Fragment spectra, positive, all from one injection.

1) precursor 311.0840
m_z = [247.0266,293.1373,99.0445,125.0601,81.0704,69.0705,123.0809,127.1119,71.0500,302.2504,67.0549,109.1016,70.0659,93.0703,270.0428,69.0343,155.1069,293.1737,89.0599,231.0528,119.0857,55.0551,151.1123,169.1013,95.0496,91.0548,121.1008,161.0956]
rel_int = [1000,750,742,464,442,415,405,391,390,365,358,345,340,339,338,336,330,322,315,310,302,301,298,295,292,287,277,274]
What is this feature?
Fragments with one fitting formula: 169.1013 C13H13+, 125.0601 C7H9O2+, 119.0857 C9H11+, 109.1016 C8H13+, 99.0445 C5H7O2+, 95.0496 C6H7O+, 93.0703 C7H9+, 89.0599 C4H9O2+, 81.0704 C6H9+. Possible markers: 89.0599 (polyethylene glycol unit). It comes off at 2.9 min.

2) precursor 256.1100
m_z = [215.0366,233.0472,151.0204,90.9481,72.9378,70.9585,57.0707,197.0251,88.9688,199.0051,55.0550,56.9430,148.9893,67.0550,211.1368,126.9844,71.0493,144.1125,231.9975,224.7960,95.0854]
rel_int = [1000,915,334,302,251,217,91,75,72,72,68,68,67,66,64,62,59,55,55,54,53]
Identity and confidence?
Probably not a sample metabolite as such: iron adduct ion, FeC10H25O2Na+. It comes off at 2.9 min.

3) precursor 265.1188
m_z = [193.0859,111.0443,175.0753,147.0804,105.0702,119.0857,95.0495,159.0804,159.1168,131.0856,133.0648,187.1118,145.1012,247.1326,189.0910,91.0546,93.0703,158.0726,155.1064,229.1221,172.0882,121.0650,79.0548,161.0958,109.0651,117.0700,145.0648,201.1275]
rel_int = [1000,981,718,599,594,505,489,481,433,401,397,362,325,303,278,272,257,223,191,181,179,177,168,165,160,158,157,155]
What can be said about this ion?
Composition C13H17N2O4+; not identified further. A better scan would help confirm this. It comes off at 2.8 min.
Assigned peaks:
193.0859 = C11H13O3+ (loss of C2H4N2O)
189.0910 = C12H13O2+ (loss of CH4N2O2)
175.0753 = C11H11O2+ (loss of C2H6N2O2)
172.0882 = C12H12O+•
161.0958 = C11H13O+
159.1168 = C12H15+
159.0804 = C11H11O+
158.0726 = C11H10O+•
155.1064 = C9H15O2+
147.0804 = C10H11O+
145.1012 = C11H13+
145.0648 = C10H9O+
133.0648 = C9H9O+
131.0856 = C10H11+
121.0650 = C8H9O+
119.0857 = C9H11+
117.0700 = C9H9+
111.0443 = C6H7O2+
109.0651 = C7H9O+
105.0702 = C8H9+
95.0495 = C6H7O+
93.0703 = C7H9+
91.0546 = C7H7+
79.0548 = C6H7+

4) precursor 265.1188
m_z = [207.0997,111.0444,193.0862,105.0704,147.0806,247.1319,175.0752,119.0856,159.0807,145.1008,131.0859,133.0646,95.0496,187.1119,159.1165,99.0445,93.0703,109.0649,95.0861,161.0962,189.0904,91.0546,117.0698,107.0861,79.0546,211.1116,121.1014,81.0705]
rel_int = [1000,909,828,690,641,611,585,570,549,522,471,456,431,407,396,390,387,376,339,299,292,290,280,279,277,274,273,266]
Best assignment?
Composition C13H17N2O4+; not identified further. A better scan would help confirm this. It comes off at 2.8 min.
Assigned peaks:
193.0862 = C11H13O3+ (loss of C2H4N2O)
189.0904 = C12H13O2+ (loss of CH4N2O2)
175.0752 = C11H11O2+ (loss of C2H6N2O2)
161.0962 = C11H13O+
159.1165 = C12H15+
159.0807 = C11H11O+
147.0806 = C10H11O+
145.1008 = C11H13+
133.0646 = C9H9O+
131.0859 = C10H11+
121.1014 = C9H13+
119.0856 = C9H11+
117.0698 = C9H9+
111.0444 = C6H7O2+
109.0649 = C7H9O+
107.0861 = C8H11+
105.0704 = C8H9+
99.0445 = C5H7O2+
95.0861 = C7H11+
95.0496 = C6H7O+
93.0703 = C7H9+
91.0546 = C7H7+
81.0705 = C6H9+
79.0546 = C6H7+

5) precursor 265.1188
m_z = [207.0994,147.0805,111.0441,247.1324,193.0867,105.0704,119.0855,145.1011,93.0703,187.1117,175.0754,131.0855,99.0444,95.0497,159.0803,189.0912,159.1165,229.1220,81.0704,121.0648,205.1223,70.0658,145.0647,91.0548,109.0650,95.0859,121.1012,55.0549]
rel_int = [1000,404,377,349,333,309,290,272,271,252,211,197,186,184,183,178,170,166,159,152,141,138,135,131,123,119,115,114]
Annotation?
Composition C13H17N2O4+; not identified further. It comes off at 2.8 min.
Assigned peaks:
193.0867 = C11H13O3+ (loss of C2H4N2O)
189.0912 = C12H13O2+ (loss of CH4N2O2)
175.0754 = C11H11O2+ (loss of C2H6N2O2)
159.1165 = C12H15+
159.0803 = C11H11O+
147.0805 = C10H11O+
145.1011 = C11H13+
145.0647 = C10H9O+
131.0855 = C10H11+
121.1012 = C9H13+
121.0648 = C8H9O+
119.0855 = C9H11+
111.0441 = C6H7O2+
109.0650 = C7H9O+
105.0704 = C8H9+
99.0444 = C5H7O2+
95.0859 = C7H11+
95.0497 = C6H7O+
93.0703 = C7H9+
91.0548 = C7H7+
81.0704 = C6H9+
70.0658 = C4H8N+
55.0549 = C4H7+

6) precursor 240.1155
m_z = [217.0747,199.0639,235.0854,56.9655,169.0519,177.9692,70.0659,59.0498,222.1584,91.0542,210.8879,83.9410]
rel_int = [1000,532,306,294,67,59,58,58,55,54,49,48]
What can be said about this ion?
Reads as metal adduct ion. It comes off at 2.9 min.

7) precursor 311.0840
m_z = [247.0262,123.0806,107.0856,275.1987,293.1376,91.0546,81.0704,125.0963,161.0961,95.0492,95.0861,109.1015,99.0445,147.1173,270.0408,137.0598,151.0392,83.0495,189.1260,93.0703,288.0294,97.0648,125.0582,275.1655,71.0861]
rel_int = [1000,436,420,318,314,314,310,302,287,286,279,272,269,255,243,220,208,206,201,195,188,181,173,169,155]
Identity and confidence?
Fragments with one fitting formula: 109.1015 C8H13+, 107.0856 C8H11+, 99.0445 C5H7O2+, 97.0648 C6H9O+, 95.0861 C7H11+, 95.0492 C6H7O+, 93.0703 C7H9+, 91.0546 C7H7+, 83.0495 C5H7O+. Possible markers: 91.0546 (benzyl or tropylium). It comes off at 2.8 min.

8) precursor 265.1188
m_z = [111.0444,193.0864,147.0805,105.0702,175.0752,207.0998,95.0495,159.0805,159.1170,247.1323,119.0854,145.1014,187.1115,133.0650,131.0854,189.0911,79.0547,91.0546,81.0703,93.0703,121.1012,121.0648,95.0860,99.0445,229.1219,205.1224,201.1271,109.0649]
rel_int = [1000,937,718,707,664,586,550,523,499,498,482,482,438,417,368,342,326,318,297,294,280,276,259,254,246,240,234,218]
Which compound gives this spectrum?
Composition C13H17N2O4+; not identified further. A better scan would help confirm this. It comes off at 2.8 min.
Assigned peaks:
193.0864 = C11H13O3+ (loss of C2H4N2O)
189.0911 = C12H13O2+ (loss of CH4N2O2)
175.0752 = C11H11O2+ (loss of C2H6N2O2)
159.1170 = C12H15+
159.0805 = C11H11O+
147.0805 = C10H11O+
145.1014 = C11H13+
133.0650 = C9H9O+
131.0854 = C10H11+
121.1012 = C9H13+
121.0648 = C8H9O+
119.0854 = C9H11+
111.0444 = C6H7O2+
109.0649 = C7H9O+
105.0702 = C8H9+
99.0445 = C5H7O2+
95.0860 = C7H11+
95.0495 = C6H7O+
93.0703 = C7H9+
91.0546 = C7H7+
81.0703 = C6H9+
79.0547 = C6H7+

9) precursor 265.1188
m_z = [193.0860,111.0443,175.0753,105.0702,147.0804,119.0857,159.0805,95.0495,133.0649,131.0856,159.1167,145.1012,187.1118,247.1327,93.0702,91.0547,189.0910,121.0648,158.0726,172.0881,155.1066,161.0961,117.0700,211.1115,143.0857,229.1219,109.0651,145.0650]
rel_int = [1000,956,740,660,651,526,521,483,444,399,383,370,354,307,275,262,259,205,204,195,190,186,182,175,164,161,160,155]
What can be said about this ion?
Composition C13H17N2O4+; not identified further. A better scan would help confirm this. It comes off at 2.8 min.
Assigned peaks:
193.0860 = C11H13O3+ (loss of C2H4N2O)
189.0910 = C12H13O2+ (loss of CH4N2O2)
175.0753 = C11H11O2+ (loss of C2H6N2O2)
172.0881 = C12H12O+•
161.0961 = C11H13O+
159.1167 = C12H15+
159.0805 = C11H11O+
158.0726 = C11H10O+•
155.1066 = C9H15O2+
147.0804 = C10H11O+
145.1012 = C11H13+
145.0650 = C10H9O+
143.0857 = C11H11+
133.0649 = C9H9O+
131.0856 = C10H11+
121.0648 = C8H9O+
119.0857 = C9H11+
117.0700 = C9H9+
111.0443 = C6H7O2+
109.0651 = C7H9O+
105.0702 = C8H9+
95.0495 = C6H7O+
93.0702 = C7H9+
91.0547 = C7H7+

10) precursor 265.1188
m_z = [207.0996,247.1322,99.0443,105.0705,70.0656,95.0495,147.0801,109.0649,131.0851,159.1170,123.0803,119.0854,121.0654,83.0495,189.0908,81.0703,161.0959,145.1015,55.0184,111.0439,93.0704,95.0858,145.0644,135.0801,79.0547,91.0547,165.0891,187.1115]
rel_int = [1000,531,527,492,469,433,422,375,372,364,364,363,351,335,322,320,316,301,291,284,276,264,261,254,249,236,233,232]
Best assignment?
Composition C13H17N2O4+; not identified further. A better scan would help confirm this. It comes off at 2.9 min.
Assigned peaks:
189.0908 = C12H13O2+ (loss of CH4N2O2)
161.0959 = C11H13O+
159.1170 = C12H15+
147.0801 = C10H11O+
145.1015 = C11H13+
145.0644 = C10H9O+
135.0801 = C9H11O+
131.0851 = C10H11+
123.0803 = C8H11O+
121.0654 = C8H9O+
119.0854 = C9H11+
111.0439 = C6H7O2+
109.0649 = C7H9O+
105.0705 = C8H9+
99.0443 = C5H7O2+
95.0858 = C7H11+
95.0495 = C6H7O+
93.0704 = C7H9+
91.0547 = C7H7+
83.0495 = C5H7O+
81.0703 = C6H9+
79.0547 = C6H7+
70.0656 = C4H8N+
55.0184 = C3H3O+

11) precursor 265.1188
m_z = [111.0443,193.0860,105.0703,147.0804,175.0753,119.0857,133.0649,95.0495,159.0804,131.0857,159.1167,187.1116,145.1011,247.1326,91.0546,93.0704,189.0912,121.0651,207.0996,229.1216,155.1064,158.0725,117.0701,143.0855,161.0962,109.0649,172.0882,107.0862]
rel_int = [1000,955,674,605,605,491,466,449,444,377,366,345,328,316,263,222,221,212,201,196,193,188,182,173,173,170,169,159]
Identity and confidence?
Composition C13H17N2O4+; not identified further. A better scan would help confirm this. It comes off at 2.8 min.
Assigned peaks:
193.0860 = C11H13O3+ (loss of C2H4N2O)
189.0912 = C12H13O2+ (loss of CH4N2O2)
175.0753 = C11H11O2+ (loss of C2H6N2O2)
172.0882 = C12H12O+•
161.0962 = C11H13O+
159.1167 = C12H15+
159.0804 = C11H11O+
158.0725 = C11H10O+•
155.1064 = C9H15O2+
147.0804 = C10H11O+
145.1011 = C11H13+
143.0855 = C11H11+
133.0649 = C9H9O+
131.0857 = C10H11+
121.0651 = C8H9O+
119.0857 = C9H11+
117.0701 = C9H9+
111.0443 = C6H7O2+
109.0649 = C7H9O+
107.0862 = C8H11+
105.0703 = C8H9+
95.0495 = C6H7O+
93.0704 = C7H9+
91.0546 = C7H7+

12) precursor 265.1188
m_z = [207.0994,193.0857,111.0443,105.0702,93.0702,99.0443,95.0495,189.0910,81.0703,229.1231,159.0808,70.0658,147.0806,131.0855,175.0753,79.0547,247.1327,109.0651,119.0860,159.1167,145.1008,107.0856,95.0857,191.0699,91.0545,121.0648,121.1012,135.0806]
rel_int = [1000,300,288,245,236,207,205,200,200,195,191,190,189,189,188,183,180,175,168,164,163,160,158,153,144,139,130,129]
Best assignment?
Composition C13H17N2O4+; not identified further. It comes off at 2.9 min.
Assigned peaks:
193.0857 = C11H13O3+ (loss of C2H4N2O)
191.0699 = C11H11O3+ (loss of C2H6N2O)
189.0910 = C12H13O2+ (loss of CH4N2O2)
175.0753 = C11H11O2+ (loss of C2H6N2O2)
159.1167 = C12H15+
159.0808 = C11H11O+
147.0806 = C10H11O+
145.1008 = C11H13+
135.0806 = C9H11O+
131.0855 = C10H11+
121.1012 = C9H13+
121.0648 = C8H9O+
119.0860 = C9H11+
111.0443 = C6H7O2+
109.0651 = C7H9O+
107.0856 = C8H11+
105.0702 = C8H9+
99.0443 = C5H7O2+
95.0857 = C7H11+
95.0495 = C6H7O+
93.0702 = C7H9+
91.0545 = C7H7+
81.0703 = C6H9+
79.0547 = C6H7+
70.0658 = C4H8N+

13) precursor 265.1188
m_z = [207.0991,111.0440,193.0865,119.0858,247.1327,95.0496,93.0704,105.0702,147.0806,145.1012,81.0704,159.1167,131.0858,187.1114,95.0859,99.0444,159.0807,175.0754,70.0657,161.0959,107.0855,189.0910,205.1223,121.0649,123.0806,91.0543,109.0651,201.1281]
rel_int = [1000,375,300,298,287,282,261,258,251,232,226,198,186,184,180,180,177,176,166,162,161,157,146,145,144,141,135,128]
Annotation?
Composition C13H17N2O4+; not identified further. It comes off at 2.8 min.
Assigned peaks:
193.0865 = C11H13O3+ (loss of C2H4N2O)
189.0910 = C12H13O2+ (loss of CH4N2O2)
175.0754 = C11H11O2+ (loss of C2H6N2O2)
161.0959 = C11H13O+
159.1167 = C12H15+
159.0807 = C11H11O+
147.0806 = C10H11O+
145.1012 = C11H13+
131.0858 = C10H11+
123.0806 = C8H11O+
121.0649 = C8H9O+
119.0858 = C9H11+
111.0440 = C6H7O2+
109.0651 = C7H9O+
107.0855 = C8H11+
105.0702 = C8H9+
99.0444 = C5H7O2+
95.0859 = C7H11+
95.0496 = C6H7O+
93.0704 = C7H9+
91.0543 = C7H7+
81.0704 = C6H9+
70.0657 = C4H8N+

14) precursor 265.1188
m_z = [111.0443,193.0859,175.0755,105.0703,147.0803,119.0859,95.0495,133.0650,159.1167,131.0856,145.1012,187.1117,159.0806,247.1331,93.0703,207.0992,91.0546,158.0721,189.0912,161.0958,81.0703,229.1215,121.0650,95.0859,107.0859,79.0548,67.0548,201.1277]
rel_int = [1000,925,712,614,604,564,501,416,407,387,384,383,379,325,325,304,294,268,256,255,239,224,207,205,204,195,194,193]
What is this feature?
Composition C13H17N2O4+; not identified further. A better scan would help confirm this. It comes off at 2.8 min.
Assigned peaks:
193.0859 = C11H13O3+ (loss of C2H4N2O)
189.0912 = C12H13O2+ (loss of CH4N2O2)
175.0755 = C11H11O2+ (loss of C2H6N2O2)
161.0958 = C11H13O+
159.1167 = C12H15+
159.0806 = C11H11O+
158.0721 = C11H10O+•
147.0803 = C10H11O+
145.1012 = C11H13+
133.0650 = C9H9O+
131.0856 = C10H11+
121.0650 = C8H9O+
119.0859 = C9H11+
111.0443 = C6H7O2+
107.0859 = C8H11+
105.0703 = C8H9+
95.0859 = C7H11+
95.0495 = C6H7O+
93.0703 = C7H9+
91.0546 = C7H7+
81.0703 = C6H9+
79.0548 = C6H7+
67.0548 = C5H7+

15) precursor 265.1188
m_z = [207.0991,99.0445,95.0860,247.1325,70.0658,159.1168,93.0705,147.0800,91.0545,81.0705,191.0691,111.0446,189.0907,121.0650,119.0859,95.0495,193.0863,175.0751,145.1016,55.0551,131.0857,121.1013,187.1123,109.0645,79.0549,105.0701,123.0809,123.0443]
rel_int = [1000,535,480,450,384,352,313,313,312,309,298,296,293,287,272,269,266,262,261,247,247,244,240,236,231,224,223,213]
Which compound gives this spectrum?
Composition C13H17N2O4+; not identified further. A better scan would help confirm this. It comes off at 2.9 min.
Assigned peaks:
193.0863 = C11H13O3+ (loss of C2H4N2O)
189.0907 = C12H13O2+ (loss of CH4N2O2)
175.0751 = C11H11O2+ (loss of C2H6N2O2)
159.1168 = C12H15+
147.0800 = C10H11O+
145.1016 = C11H13+
131.0857 = C10H11+
123.0809 = C8H11O+
123.0443 = C7H7O2+
121.1013 = C9H13+
121.0650 = C8H9O+
119.0859 = C9H11+
111.0446 = C6H7O2+
109.0645 = C7H9O+
105.0701 = C8H9+
99.0445 = C5H7O2+
95.0860 = C7H11+
95.0495 = C6H7O+
93.0705 = C7H9+
91.0545 = C7H7+
81.0705 = C6H9+
79.0549 = C6H7+
70.0658 = C4H8N+
55.0551 = C4H7+

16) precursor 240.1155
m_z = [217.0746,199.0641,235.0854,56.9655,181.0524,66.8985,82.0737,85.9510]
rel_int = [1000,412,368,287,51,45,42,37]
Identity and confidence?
Reads as metal adduct ion. It comes off at 2.9 min.

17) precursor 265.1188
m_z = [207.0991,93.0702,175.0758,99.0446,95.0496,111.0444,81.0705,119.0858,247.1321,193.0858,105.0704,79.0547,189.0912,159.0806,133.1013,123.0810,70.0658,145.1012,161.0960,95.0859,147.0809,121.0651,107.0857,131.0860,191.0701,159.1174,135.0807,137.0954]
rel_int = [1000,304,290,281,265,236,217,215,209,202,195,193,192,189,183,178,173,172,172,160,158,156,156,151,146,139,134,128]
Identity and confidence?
Composition C13H17N2O4+; not identified further. It comes off at 2.9 min.
Assigned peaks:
193.0858 = C11H13O3+ (loss of C2H4N2O)
191.0701 = C11H11O3+ (loss of C2H6N2O)
189.0912 = C12H13O2+ (loss of CH4N2O2)
175.0758 = C11H11O2+ (loss of C2H6N2O2)
161.0960 = C11H13O+
159.1174 = C12H15+
159.0806 = C11H11O+
147.0809 = C10H11O+
145.1012 = C11H13+
137.0954 = C9H13O+
135.0807 = C9H11O+
133.1013 = C10H13+
131.0860 = C10H11+
123.0810 = C8H11O+
121.0651 = C8H9O+
119.0858 = C9H11+
111.0444 = C6H7O2+
107.0857 = C8H11+
105.0704 = C8H9+
99.0446 = C5H7O2+
95.0859 = C7H11+
95.0496 = C6H7O+
93.0702 = C7H9+
81.0705 = C6H9+
79.0547 = C6H7+
70.0658 = C4H8N+

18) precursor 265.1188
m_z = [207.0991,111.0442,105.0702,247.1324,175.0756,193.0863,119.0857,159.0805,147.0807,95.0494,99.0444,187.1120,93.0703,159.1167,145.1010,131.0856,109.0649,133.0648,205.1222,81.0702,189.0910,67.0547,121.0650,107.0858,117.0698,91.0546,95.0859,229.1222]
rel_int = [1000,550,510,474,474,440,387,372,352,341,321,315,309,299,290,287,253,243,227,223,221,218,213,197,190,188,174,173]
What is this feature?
Composition C13H17N2O4+; not identified further. It comes off at 2.8 min.
Assigned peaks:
193.0863 = C11H13O3+ (loss of C2H4N2O)
189.0910 = C12H13O2+ (loss of CH4N2O2)
175.0756 = C11H11O2+ (loss of C2H6N2O2)
159.1167 = C12H15+
159.0805 = C11H11O+
147.0807 = C10H11O+
145.1010 = C11H13+
133.0648 = C9H9O+
131.0856 = C10H11+
121.0650 = C8H9O+
119.0857 = C9H11+
117.0698 = C9H9+
111.0442 = C6H7O2+
109.0649 = C7H9O+
107.0858 = C8H11+
105.0702 = C8H9+
99.0444 = C5H7O2+
95.0859 = C7H11+
95.0494 = C6H7O+
93.0703 = C7H9+
91.0546 = C7H7+
81.0702 = C6H9+
67.0547 = C5H7+

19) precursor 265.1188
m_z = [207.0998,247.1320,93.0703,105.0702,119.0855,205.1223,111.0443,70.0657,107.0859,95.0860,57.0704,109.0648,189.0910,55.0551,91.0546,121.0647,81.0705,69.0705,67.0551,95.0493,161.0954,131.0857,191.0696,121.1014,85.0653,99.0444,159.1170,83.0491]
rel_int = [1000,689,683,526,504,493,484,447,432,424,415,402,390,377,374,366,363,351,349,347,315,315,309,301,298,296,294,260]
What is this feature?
Composition C13H17N2O4+; not identified further. A better scan would help confirm this. It comes off at 2.9 min.
Assigned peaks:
191.0696 = C11H11O3+ (loss of C2H6N2O)
189.0910 = C12H13O2+ (loss of CH4N2O2)
161.0954 = C11H13O+
159.1170 = C12H15+
131.0857 = C10H11+
121.1014 = C9H13+
121.0647 = C8H9O+
119.0855 = C9H11+
111.0443 = C6H7O2+
109.0648 = C7H9O+
107.0859 = C8H11+
105.0702 = C8H9+
99.0444 = C5H7O2+
95.0860 = C7H11+
95.0493 = C6H7O+
93.0703 = C7H9+
91.0546 = C7H7+
85.0653 = C5H9O+
83.0491 = C5H7O+
81.0705 = C6H9+
70.0657 = C4H8N+
69.0705 = C5H9+
67.0551 = C5H7+
57.0704 = C4H9+
55.0551 = C4H7+

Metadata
Source given for the study: chemicals
Acquired on: Q Exactive Plus
Preparation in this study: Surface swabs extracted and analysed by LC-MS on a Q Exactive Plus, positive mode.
Method: positive mode, Q Exactive Plus
Door handle site: A
Setting: door handle
Material: surface swab
Study: 06242021-swab-project- -run-by
Tags: mass spectrometry, chemicals, swab, door handle, microwave
